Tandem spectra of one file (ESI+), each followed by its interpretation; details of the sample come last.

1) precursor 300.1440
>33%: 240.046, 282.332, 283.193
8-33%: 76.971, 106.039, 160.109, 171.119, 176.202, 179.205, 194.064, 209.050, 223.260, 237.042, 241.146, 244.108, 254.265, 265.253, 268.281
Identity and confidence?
Low-mass fragments fit 106.039 C5H4N3+. RT = 295 s

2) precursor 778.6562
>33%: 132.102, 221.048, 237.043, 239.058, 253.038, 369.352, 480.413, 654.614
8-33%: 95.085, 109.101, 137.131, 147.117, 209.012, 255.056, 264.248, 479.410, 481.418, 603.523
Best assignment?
Low-mass fragments fit 147.117 C11H15+, 132.102 C6H14NO2+, 109.101 C8H13+, 95.085 C7H11+. RT = 1541 s

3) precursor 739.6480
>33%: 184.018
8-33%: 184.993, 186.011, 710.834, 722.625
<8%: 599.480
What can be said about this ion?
Tentative formulas, best first: C43H87N4O3S+ 0.10. RT = 1110 s

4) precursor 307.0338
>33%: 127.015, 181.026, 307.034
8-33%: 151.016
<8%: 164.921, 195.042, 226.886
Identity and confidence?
Tentative composition C7H17O9P2+. Another ion of the same compound would help confirm this. RT = 134 s.
Fragment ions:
- m/z 127.015 C2H8O4P+
- m/z 151.016 C4H8O4P+
- m/z 181.026 C5H10O5P+
- m/z 195.042 C6H12O5P+
- m/z 307.034 C7H17O9P2+ (precursor)

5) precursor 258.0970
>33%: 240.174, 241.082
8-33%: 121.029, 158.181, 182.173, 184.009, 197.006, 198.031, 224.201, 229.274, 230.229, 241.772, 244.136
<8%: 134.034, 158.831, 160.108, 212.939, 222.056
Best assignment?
Low-mass fragments fit 134.034 C6H4N3O+. RT = 333 s

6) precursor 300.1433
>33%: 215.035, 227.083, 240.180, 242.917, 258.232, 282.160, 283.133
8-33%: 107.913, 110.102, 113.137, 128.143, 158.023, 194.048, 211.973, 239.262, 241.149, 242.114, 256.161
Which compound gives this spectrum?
Low-mass fragments fit 128.143 C8H18N+. RT = 1940 s

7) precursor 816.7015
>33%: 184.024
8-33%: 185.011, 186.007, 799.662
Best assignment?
Tentative composition C47H96N2O6P+. The selected precursor is its M+1 isotope peak. RT = 1450 s

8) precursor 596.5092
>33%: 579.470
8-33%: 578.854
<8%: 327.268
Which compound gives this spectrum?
The ion is C32H70NO8+. This scan alone may not settle the call. RT = 769 s

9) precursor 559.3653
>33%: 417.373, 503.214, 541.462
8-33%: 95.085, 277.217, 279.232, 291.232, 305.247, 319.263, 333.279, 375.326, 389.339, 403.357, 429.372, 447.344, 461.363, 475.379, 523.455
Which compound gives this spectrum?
Low-mass fragments fit 95.085 C7H11+. RT = 685 s

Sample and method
MS platform: LTQ Velos ETD
Study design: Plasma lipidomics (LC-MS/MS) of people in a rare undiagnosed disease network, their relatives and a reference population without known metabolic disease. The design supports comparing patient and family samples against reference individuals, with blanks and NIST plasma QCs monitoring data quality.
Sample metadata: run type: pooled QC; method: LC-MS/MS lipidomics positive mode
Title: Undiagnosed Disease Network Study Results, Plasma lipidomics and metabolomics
